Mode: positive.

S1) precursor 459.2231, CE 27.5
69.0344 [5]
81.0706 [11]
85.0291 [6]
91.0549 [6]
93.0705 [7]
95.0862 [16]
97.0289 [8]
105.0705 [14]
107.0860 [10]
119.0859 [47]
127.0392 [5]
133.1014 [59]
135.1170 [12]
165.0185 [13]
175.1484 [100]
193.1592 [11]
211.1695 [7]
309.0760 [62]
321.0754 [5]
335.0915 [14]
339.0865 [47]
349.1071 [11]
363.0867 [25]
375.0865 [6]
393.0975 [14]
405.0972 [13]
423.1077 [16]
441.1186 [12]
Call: C22H35O10+; most likely C22H34O10 as [M+H]+. No structure assigned.
Assigned peaks: 69.0344: C4H5O+; 81.0706: C6H9+; 85.0291: C4H5O2+; 91.0549: C7H7+; 93.0705: C7H9+; 95.0862: C7H11+; 97.0289: C5H5O2+; 105.0705: C8H9+; 107.0860: C8H11+; 119.0859: C9H11+; 127.0392: C6H7O3+; 133.1014: C10H13+; 135.1170: C10H15+; 165.0185: C8H5O4+; 175.1484: C13H19+; 193.1592: C13H21O+; 211.1695: C13H23O2+

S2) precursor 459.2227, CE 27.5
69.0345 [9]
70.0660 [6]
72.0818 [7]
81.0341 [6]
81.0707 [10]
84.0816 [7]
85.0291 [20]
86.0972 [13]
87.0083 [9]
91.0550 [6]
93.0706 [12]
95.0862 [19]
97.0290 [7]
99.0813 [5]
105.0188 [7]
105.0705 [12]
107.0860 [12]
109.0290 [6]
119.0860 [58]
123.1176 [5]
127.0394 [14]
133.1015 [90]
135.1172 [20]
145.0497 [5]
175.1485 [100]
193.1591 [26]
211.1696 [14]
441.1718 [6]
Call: Losses from the precursor: C12H20O10 to 135.1172. Fragments with one fitting formula: 135.1172 C10H15+, 133.1015 C10H13+, 127.0394 C6H7O3+, 123.1176 C9H15+, 119.0860 C9H11+, 109.0290 C6H5O2+, 107.0860 C8H11+, 105.0705 C8H9+, 105.0188 C3H5O4+, 97.0290 C5H5O2+, 95.0862 C7H11+, 93.0706 C7H9+, 91.0550 C7H7+, 87.0083 C3H3O3+, 86.0972 C5H12N+, 85.0291 C4H5O2+, 81.0341 C5H5O+.

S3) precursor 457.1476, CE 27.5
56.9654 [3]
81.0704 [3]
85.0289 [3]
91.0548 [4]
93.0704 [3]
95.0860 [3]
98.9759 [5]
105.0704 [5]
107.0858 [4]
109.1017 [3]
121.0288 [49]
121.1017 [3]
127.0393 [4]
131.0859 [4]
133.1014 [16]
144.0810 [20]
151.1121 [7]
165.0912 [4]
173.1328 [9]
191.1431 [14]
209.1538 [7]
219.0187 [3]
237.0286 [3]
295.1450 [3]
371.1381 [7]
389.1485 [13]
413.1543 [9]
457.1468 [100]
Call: Fragments with one fitting formula: 173.1328 C13H17+, 151.1121 C10H15O+, 144.0810 C10H10N+, 133.1014 C10H13+, 131.0859 C10H11+, 127.0393 C6H7O3+, 121.1017 C9H13+, 109.1017 C8H13+, 107.0858 C8H11+, 105.0704 C8H9+, 95.0860 C7H11+, 93.0704 C7H9+, 91.0548 C7H7+, 85.0289 C4H5O2+, 81.0704 C6H9+.

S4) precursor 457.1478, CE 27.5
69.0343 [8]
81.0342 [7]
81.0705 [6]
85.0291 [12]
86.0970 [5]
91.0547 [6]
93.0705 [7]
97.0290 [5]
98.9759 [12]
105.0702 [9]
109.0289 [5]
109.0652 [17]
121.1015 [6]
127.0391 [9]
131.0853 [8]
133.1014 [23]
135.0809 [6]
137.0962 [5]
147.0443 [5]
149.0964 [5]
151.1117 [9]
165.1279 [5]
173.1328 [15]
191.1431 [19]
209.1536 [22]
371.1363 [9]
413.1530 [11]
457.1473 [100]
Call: Fragments with one fitting formula: 173.1328 C13H17+, 165.1279 C11H17O+, 151.1117 C10H15O+, 149.0964 C10H13O+, 137.0962 C9H13O+, 135.0809 C9H11O+, 133.1014 C10H13+, 131.0853 C10H11+, 127.0391 C6H7O3+, 121.1015 C9H13+, 109.0652 C7H9O+, 109.0289 C6H5O2+, 105.0702 C8H9+, 97.0290 C5H5O2+, 93.0705 C7H9+, 91.0547 C7H7+, 86.0970 C5H12N+, 85.0291 C4H5O2+, 81.0705 C6H9+, 81.0342 C5H5O+. Commonly read as 91.0547 (benzyl or tropylium), 86.0970 (leucine or isoleucine immonium), though other structures fit.

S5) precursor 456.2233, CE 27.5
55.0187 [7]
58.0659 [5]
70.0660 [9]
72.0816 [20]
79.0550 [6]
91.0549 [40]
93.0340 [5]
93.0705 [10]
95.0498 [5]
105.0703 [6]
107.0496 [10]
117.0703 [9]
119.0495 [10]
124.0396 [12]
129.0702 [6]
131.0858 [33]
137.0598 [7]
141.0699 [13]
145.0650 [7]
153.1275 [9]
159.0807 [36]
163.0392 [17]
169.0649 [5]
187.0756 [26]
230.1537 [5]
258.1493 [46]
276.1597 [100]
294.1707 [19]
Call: C22H34NO9+; most likely C22H33NO9 as [M+H]+. No structure assigned.
Assigned peaks: 55.0187: C3H3O+; 58.0659: C3H8N+; 70.0660: C4H8N+; 72.0816: C4H10N+; 79.0550: C6H7+; 91.0549: C7H7+; 93.0340: C6H5O+; 93.0705: C7H9+; 95.0498: C6H7O+; 105.0703: C8H9+; 107.0496: C7H7O+; 117.0703: C9H9+; 119.0495: C8H7O+; 124.0396: C6H6NO2+; 129.0702: C10H9+; 131.0858: C10H11+; 137.0598: C8H9O2+; 141.0699: C11H9+; 145.0650: C10H9O+; 153.1275: C10H17O+; 159.0807: C11H11O+; 163.0392: C9H7O3+; 169.0649: C12H9O+; 187.0756: C12H11O2+; 230.1537: C15H20NO+; 258.1493: C16H20NO2+; 276.1597: C16H22NO3+; 294.1707: C16H24NO4+

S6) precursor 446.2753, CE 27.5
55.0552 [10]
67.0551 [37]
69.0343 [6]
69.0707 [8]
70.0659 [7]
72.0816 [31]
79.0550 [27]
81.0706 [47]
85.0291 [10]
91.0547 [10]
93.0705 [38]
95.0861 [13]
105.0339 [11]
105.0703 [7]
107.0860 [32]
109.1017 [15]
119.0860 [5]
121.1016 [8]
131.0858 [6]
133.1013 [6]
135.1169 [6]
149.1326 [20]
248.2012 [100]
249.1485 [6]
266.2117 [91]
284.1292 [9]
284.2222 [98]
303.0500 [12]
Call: C22H40NO8+; most likely C22H39NO8 as [M+H]+. No structure assigned. Class: Fatty Acyls.
Assigned peaks: 55.0552: C4H7+; 67.0551: C5H7+; 69.0343: C4H5O+; 69.0707: C5H9+; 70.0659: C4H8N+; 72.0816: C4H10N+; 79.0550: C6H7+; 81.0706: C6H9+; 85.0291: C4H5O2+; 91.0547: C7H7+; 93.0705: C7H9+; 95.0861: C7H11+; 105.0339: C7H5O+; 105.0703: C8H9+; 107.0860: C8H11+; 109.1017: C8H13+; 119.0860: C9H11+; 121.1016: C9H13+; 131.0858: C10H11+; 133.1013: C10H13+; 135.1169: C10H15+; 149.1326: C11H17+; 248.2012: C16H26NO+; 266.2117: C16H28NO2+; 284.2222: C16H30NO3+

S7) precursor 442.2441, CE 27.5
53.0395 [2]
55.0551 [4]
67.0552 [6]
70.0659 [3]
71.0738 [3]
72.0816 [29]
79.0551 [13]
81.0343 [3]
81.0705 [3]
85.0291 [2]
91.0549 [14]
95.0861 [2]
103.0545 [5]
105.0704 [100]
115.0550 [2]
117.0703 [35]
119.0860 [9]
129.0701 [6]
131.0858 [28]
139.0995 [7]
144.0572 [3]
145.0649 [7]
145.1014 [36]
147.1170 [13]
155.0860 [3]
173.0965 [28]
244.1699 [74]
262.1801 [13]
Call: Ion formula probably C22H36NO8+.
Assigned peaks: 55.0551: C4H7+; 67.0552: C5H7+; 79.0551: C6H7+; 91.0549: C7H7+; 103.0545: C8H7+; 105.0704: C8H9+; 117.0703: C9H9+; 119.0860: C9H11+; 129.0701: C10H9+; 131.0858: C10H11+; 145.0649: C10H9O+; 145.1014: C11H13+; 147.1170: C11H15+; 173.0965: C12H13O+; 244.1699: C16H22NO+; 262.1801: C16H24NO2+

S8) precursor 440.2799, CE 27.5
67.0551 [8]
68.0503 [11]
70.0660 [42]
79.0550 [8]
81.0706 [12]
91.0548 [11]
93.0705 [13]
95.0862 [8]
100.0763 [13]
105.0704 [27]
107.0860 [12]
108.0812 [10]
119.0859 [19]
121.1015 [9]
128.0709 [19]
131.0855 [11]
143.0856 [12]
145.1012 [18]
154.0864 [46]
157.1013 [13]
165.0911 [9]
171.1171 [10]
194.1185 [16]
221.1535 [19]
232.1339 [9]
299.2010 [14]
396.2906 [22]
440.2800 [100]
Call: Losses from the precursor: CO2 to 396.2906. Fragments with one fitting formula: 171.1171 C13H15+, 157.1013 C12H13+, 154.0864 C8H12NO2+, 145.1012 C11H13+, 143.0856 C11H11+, 131.0855 C10H11+, 128.0709 C6H10NO2+, 121.1015 C9H13+, 119.0859 C9H11+, 108.0812 C7H10N+, 107.0860 C8H11+, 105.0704 C8H9+, 100.0763 C5H10NO+, 95.0862 C7H11+, 93.0705 C7H9+, 91.0548 C7H7+, 81.0706 C6H9+, 79.0550 C6H7+. Commonly read as 91.0548 (benzyl or tropylium), though other structures fit.

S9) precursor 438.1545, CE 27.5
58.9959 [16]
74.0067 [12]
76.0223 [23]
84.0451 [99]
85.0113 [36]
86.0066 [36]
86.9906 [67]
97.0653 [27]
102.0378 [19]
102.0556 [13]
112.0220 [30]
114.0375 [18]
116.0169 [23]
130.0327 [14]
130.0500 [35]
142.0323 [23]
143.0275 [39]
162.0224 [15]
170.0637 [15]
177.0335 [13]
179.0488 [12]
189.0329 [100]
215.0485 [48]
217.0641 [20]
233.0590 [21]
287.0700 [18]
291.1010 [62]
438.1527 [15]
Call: C16H28N3O9S+; most likely C16H27N3O9S as [M+H]+. No structure assigned.
Assigned peaks: 58.9959: C2H3S+; 74.0067: C2H4NS+; 76.0223: C2H6NS+; 84.0451: C4H6NO+; 85.0113: C4H5S+; 86.0066: C3H4NS+; 86.9906: C3H3OS+; 97.0653: C6H9O+; 102.0378: C4H8NS+; 102.0556: C4H8NO2+; 112.0220: C5H6NS+; 114.0375: C5H8NS+; 116.0169: C4H6NOS+; 130.0327: C5H8NOS+; 130.0500: C5H8NO3+; 142.0323: C6H8NOS+; 143.0275: C5H7N2OS+; 162.0224: C5H8NO3S+; 170.0637: C8H12NOS+; 189.0329: C6H9N2O3S+; 215.0485: C8H11N2O3S+; 287.0700: C11H15N2O5S+; 291.1010: C11H19N2O5S+; 438.1527: precursor

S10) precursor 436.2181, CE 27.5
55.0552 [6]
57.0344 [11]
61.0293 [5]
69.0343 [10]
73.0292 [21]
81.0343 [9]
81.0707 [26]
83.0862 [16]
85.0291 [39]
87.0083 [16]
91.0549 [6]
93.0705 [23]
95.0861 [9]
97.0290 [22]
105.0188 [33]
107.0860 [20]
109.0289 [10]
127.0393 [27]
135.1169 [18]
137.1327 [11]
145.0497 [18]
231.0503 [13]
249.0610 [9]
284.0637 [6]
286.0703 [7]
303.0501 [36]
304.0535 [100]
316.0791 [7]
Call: C19H34NO10+; most likely C19H30O10 as [M+NH4]+. No structure assigned.
Assigned peaks: 55.0552: C4H7+; 57.0344: C3H5O+; 61.0293: C2H5O2+; 69.0343: C4H5O+; 73.0292: C3H5O2+; 81.0343: C5H5O+; 81.0707: C6H9+; 83.0862: C6H11+; 85.0291: C4H5O2+; 87.0083: C3H3O3+; 91.0549: C7H7+; 93.0705: C7H9+; 95.0861: C7H11+; 97.0290: C5H5O2+; 105.0188: C3H5O4+; 107.0860: C8H11+; 109.0289: C6H5O2+; 127.0393: C6H7O3+; 135.1169: C10H15+; 137.1327: C10H17+; 145.0497: C6H9O4+; 231.0503: C9H11O7+; 249.0610: C9H13O8+

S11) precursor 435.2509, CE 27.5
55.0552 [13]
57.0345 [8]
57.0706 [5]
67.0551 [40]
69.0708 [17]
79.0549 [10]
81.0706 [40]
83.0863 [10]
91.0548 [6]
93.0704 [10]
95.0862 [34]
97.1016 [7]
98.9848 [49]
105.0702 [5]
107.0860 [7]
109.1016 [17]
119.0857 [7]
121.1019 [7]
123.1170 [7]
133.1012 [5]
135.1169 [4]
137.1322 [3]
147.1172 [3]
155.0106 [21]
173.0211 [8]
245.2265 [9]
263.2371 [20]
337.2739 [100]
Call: A weak lead: LPA 18:2, C21H39O7P, [M+H]+.
Assigned peaks: 55.0552: C4H7+; 57.0345: C3H5O+; 57.0706: C4H9+; 67.0551: C5H7+; 69.0708: C5H9+; 79.0549: C6H7+; 81.0706: C6H9+; 83.0863: C6H11+; 91.0548: C7H7+; 93.0704: C7H9+; 95.0862: C7H11+; 97.1016: C7H13+; 98.9848: H4O4P+; 105.0702: C8H9+; 107.0860: C8H11+; 109.1016: C8H13+; 119.0857: C9H11+; 121.1019: C9H13+; 123.1170: C9H15+; 133.1012: C10H13+; 135.1169: C10H15+; 155.0106: C3H8O5P+; 173.0211: C3H10O6P+; 245.2265: C18H29+; 263.2371: C18H31O+; 337.2739: C21H37O3+ (H3PO4 lost)

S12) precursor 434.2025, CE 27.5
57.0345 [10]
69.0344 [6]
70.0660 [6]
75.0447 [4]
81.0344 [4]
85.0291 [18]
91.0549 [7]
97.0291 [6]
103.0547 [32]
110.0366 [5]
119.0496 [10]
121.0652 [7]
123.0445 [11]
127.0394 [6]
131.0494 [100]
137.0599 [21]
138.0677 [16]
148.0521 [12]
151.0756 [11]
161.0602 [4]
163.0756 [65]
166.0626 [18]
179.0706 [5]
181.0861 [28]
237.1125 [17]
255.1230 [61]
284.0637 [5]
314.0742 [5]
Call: Tentatively COc1cc(C=CCO)ccc1OC(CO)COC1OC(CO)C(O)C(O)C1O or a related isomer (C19H28O10, [M+NH4]+).
Candidates for C19H28O10 [M+NH4]+, with the chance of each: COc1cc(C=CCO)ccc1OC(CO)COC1OC(CO)C(O)C(O)C1O, p=28%; COc1cc(C=CCOC(CO)COC2OC(CO)C(O)C(O)C2O)ccc1O, p=13%; other, p=59%
Assigned peaks: 57.0345: C3H5O+; 69.0344: C4H5O+; 75.0447: C3H7O2+; 85.0291: C4H5O2+; 91.0549: C7H7+; 97.0291: C5H5O2+; 103.0547: C8H7+; 119.0496: C8H7O+; 121.0652: C8H9O+; 123.0445: C7H7O2+; 127.0394: C6H7O3+; 131.0494: C9H7O+; 137.0599: C8H9O2+; 138.0677: C8H10O2+•; 148.0521: C9H8O2+•; 151.0756: C9H11O2+; 161.0602: C10H9O2+; 163.0756: C10H11O2+; 166.0626: C9H10O3+•; 179.0706: C10H11O3+; 181.0861: C10H13O3+; 237.1125: C13H17O4+; 255.1230: C13H19O5+

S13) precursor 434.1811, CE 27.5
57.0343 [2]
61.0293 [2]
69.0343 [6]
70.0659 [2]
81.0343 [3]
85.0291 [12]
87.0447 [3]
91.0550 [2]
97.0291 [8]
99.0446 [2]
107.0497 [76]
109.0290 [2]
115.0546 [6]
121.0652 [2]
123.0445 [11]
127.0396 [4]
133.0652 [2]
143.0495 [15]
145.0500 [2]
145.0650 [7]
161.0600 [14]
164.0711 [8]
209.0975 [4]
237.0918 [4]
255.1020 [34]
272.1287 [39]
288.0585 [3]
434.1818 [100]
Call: Tentatively OCC1OC(Oc2ccc(CC3NCCc4cc(O)c(O)cc43)cc2)C(O)C(O)C1O or a related isomer (C22H27NO8, [M+H]+). Class: Isoquinolines and derivatives.
Candidates for C22H27NO8 [M+H]+, with the chance of each: OCC1OC(Oc2ccc(CC3NCCc4cc(O)c(O)cc43)cc2)C(O)C(O)C1O, p=52%; other, p=48%
Assigned peaks: 69.0343: C4H5O+; 81.0343: C5H5O+; 85.0291: C4H5O2+; 97.0291: C5H5O2+; 107.0497: C7H7O+; 115.0546: C9H7+; 123.0445: C7H7O2+; 127.0396: C6H7O3+; 143.0495: C10H7O+; 145.0650: C10H9O+; 161.0600: C10H9O2+; 164.0711: C9H10NO2+; 209.0975: C15H13O+; 237.0918: C16H13O2+; 255.1020: C16H15O3+; 272.1287: C16H18NO3+; 434.1818: precursor

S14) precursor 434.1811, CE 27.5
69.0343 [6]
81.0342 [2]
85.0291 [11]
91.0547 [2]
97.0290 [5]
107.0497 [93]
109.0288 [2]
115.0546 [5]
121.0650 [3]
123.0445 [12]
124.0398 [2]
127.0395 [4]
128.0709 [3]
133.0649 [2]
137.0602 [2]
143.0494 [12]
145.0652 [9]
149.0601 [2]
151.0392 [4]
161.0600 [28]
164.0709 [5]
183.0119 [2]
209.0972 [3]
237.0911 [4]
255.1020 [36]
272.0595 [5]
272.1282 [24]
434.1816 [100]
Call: Tentatively OCC1OC(Oc2ccc(CC3NCCc4cc(O)c(O)cc43)cc2)C(O)C(O)C1O or a related isomer (C22H27NO8, [M+H]+).
Candidates for C22H27NO8 [M+H]+, with the chance of each: OCC1OC(Oc2ccc(CC3NCCc4cc(O)c(O)cc43)cc2)C(O)C(O)C1O, p=51%; other, p=49%
Assigned peaks: 69.0343: C4H5O+; 85.0291: C4H5O2+; 97.0290: C5H5O2+; 107.0497: C7H7O+; 115.0546: C9H7+; 123.0445: C7H7O2+; 143.0494: C10H7O+; 145.0652: C10H9O+; 151.0392: C8H7O3+; 161.0600: C10H9O2+; 164.0709: C9H10NO2+; 237.0911: C16H13O2+; 255.1020: C16H15O3+; 272.1282: C16H18NO3+; 434.1816: precursor

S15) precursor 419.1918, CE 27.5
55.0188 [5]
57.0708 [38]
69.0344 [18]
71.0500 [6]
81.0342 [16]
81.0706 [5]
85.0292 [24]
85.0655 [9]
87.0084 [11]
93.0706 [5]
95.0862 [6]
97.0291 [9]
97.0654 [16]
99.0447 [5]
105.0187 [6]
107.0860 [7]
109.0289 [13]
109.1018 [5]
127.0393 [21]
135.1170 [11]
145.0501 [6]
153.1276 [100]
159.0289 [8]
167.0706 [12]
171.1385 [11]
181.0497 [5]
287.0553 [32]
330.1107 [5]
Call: C19H31O10+; most likely C19H30O10 as [M+H]+. No structure assigned.
Assigned peaks: 55.0188: C3H3O+; 57.0708: C4H9+; 69.0344: C4H5O+; 71.0500: C4H7O+; 81.0342: C5H5O+; 81.0706: C6H9+; 85.0292: C4H5O2+; 85.0655: C5H9O+; 87.0084: C3H3O3+; 93.0706: C7H9+; 95.0862: C7H11+; 97.0291: C5H5O2+; 97.0654: C6H9O+; 99.0447: C5H7O2+; 105.0187: C3H5O4+; 107.0860: C8H11+; 109.0289: C6H5O2+; 109.1018: C8H13+; 127.0393: C6H7O3+; 135.1170: C10H15+; 145.0501: C6H9O4+; 153.1276: C10H17O+; 159.0289: C6H7O5+; 167.0706: C9H11O3+; 171.1385: C10H19O2+; 181.0497: C9H9O4+

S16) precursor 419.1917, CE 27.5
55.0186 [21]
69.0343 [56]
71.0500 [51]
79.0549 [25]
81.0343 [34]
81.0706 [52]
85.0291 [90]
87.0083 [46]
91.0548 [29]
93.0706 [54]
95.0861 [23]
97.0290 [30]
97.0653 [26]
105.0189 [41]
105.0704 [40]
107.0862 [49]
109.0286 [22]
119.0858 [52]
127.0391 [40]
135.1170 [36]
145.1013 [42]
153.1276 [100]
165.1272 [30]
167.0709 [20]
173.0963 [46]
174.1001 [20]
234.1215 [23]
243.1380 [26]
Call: C19H31O10+; most likely C19H30O10 as [M+H]+. No structure assigned.
Assigned peaks: 55.0186: C3H3O+; 69.0343: C4H5O+; 71.0500: C4H7O+; 79.0549: C6H7+; 81.0343: C5H5O+; 81.0706: C6H9+; 85.0291: C4H5O2+; 87.0083: C3H3O3+; 91.0548: C7H7+; 93.0706: C7H9+; 95.0861: C7H11+; 97.0290: C5H5O2+; 97.0653: C6H9O+; 105.0189: C3H5O4+; 105.0704: C8H9+; 107.0862: C8H11+; 109.0286: C6H5O2+; 119.0858: C9H11+; 127.0391: C6H7O3+; 135.1170: C10H15+; 145.1013: C11H13+; 153.1276: C10H17O+; 165.1272: C11H17O+; 167.0709: C9H11O3+; 173.0963: C12H13O+; 243.1380: C16H19O2+

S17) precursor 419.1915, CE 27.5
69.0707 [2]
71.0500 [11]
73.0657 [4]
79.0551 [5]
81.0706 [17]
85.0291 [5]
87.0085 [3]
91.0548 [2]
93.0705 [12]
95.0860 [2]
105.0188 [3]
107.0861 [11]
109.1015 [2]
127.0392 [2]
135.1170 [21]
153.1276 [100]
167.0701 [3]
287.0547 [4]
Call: C19H31O10+; most likely C19H30O10 as [M+H]+. No structure assigned.
Assigned peaks: 71.0500: C4H7O+; 79.0551: C6H7+; 81.0706: C6H9+; 85.0291: C4H5O2+; 93.0705: C7H9+; 107.0861: C8H11+; 135.1170: C10H15+; 153.1276: C10H17O+

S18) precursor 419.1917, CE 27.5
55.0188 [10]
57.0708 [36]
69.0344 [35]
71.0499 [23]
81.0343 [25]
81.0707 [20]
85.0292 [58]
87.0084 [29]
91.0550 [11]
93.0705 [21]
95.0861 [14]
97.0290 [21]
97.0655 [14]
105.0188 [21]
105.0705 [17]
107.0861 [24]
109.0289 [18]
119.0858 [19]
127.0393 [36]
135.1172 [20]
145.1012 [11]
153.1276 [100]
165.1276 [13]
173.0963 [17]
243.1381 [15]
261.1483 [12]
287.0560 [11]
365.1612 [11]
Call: C19H31O10+; most likely C19H30O10 as [M+H]+. No structure assigned.
Assigned peaks: 55.0188: C3H3O+; 57.0708: C4H9+; 69.0344: C4H5O+; 71.0499: C4H7O+; 81.0343: C5H5O+; 81.0707: C6H9+; 85.0292: C4H5O2+; 87.0084: C3H3O3+; 91.0550: C7H7+; 93.0705: C7H9+; 95.0861: C7H11+; 97.0290: C5H5O2+; 97.0655: C6H9O+; 105.0188: C3H5O4+; 105.0705: C8H9+; 107.0861: C8H11+; 109.0289: C6H5O2+; 119.0858: C9H11+; 127.0393: C6H7O3+; 135.1172: C10H15+; 145.1012: C11H13+; 153.1276: C10H17O+; 165.1276: C11H17O+; 173.0963: C12H13O+; 243.1381: C16H19O2+; 261.1483: C16H21O3+; 365.1612: C19H25O7+ (3 H2O lost)

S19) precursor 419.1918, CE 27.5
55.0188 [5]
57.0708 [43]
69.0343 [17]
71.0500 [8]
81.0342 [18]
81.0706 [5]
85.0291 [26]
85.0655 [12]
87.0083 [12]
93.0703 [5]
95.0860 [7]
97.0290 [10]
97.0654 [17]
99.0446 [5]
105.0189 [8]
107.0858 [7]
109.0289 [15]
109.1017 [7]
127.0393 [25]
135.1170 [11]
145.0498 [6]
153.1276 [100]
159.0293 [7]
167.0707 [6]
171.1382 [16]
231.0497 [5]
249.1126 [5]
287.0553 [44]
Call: C19H31O10+; most likely C19H30O10 as [M+H]+. No structure assigned.
Assigned peaks: 55.0188: C3H3O+; 57.0708: C4H9+; 69.0343: C4H5O+; 71.0500: C4H7O+; 81.0342: C5H5O+; 81.0706: C6H9+; 85.0291: C4H5O2+; 85.0655: C5H9O+; 87.0083: C3H3O3+; 93.0703: C7H9+; 95.0860: C7H11+; 97.0290: C5H5O2+; 97.0654: C6H9O+; 99.0446: C5H7O2+; 105.0189: C3H5O4+; 107.0858: C8H11+; 109.0289: C6H5O2+; 109.1017: C8H13+; 127.0393: C6H7O3+; 135.1170: C10H15+; 145.0498: C6H9O4+; 153.1276: C10H17O+; 159.0293: C6H7O5+; 167.0707: C9H11O3+; 171.1382: C10H19O2+; 231.0497: C9H11O7+

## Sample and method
Species named by the depositors: Zanthoxylum armatum
Acquired on: Q Exactive
Study: Reference metabolome of Zanthoxylum armatum, several tissues, redundant spectra removed
